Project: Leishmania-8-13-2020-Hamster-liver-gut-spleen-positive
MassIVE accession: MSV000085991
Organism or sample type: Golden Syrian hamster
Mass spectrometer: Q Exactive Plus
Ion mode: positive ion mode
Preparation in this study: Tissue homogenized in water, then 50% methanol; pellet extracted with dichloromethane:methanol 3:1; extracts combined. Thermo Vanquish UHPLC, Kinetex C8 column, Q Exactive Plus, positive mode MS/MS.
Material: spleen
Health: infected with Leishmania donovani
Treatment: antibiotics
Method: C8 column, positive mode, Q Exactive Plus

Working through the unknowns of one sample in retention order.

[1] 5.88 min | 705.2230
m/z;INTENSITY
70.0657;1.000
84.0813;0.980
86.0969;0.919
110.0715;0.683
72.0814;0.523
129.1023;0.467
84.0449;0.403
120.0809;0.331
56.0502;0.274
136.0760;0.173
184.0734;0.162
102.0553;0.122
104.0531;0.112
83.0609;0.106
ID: By mass alone: 136.0760 C8H10NO+, 120.0809 C8H10N+, 110.0715 C5H8N3+, 102.0553 C4H8NO2+, 86.0969 C5H12N+, 84.0813 C5H10N+, 84.0449 C4H6NO+, 83.0609 C4H7N2+, 72.0814 C4H10N+, 70.0657 C4H8N+, 56.0502 C3H6N+. Often a marker: 136.0760 (tyrosine immonium), 120.0809 (phenylalanine immonium), 110.0715 (histidine immonium); isomers are possible. Formula: undetermined. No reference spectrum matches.

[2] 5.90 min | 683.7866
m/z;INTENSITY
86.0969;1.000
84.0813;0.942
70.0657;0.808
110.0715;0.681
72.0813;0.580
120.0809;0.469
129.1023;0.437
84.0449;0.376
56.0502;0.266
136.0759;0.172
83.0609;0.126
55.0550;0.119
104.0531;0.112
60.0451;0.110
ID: By mass alone: 120.0809 C8H10N+, 110.0715 C5H8N3+, 86.0969 C5H12N+, 84.0813 C5H10N+, 84.0449 C4H6NO+, 83.0609 C4H7N2+, 72.0813 C4H10N+, 70.0657 C4H8N+, 60.0451 C2H6NO+, 56.0502 C3H6N+, 55.0550 C4H7+. Often a marker: 120.0809 (phenylalanine immonium), 110.0715 (histidine immonium), 86.0969 (leucine or isoleucine immonium); isomers are possible. Formula: undetermined. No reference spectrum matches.

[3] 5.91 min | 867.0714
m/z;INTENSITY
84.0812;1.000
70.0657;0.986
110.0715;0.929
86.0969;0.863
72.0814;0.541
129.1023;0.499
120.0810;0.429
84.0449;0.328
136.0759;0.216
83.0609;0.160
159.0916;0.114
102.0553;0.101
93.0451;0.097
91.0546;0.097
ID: By mass alone: 159.0916 C10H11N2+, 120.0810 C8H10N+, 110.0715 C5H8N3+, 102.0553 C4H8NO2+, 93.0451 C5H5N2+, 91.0546 C7H7+, 86.0969 C5H12N+, 84.0812 C5H10N+, 84.0449 C4H6NO+, 83.0609 C4H7N2+, 72.0814 C4H10N+, 70.0657 C4H8N+. Often a marker: 120.0810 (phenylalanine immonium), 110.0715 (histidine immonium), 86.0969 (leucine or isoleucine immonium); isomers are possible. Formula: undetermined. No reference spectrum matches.
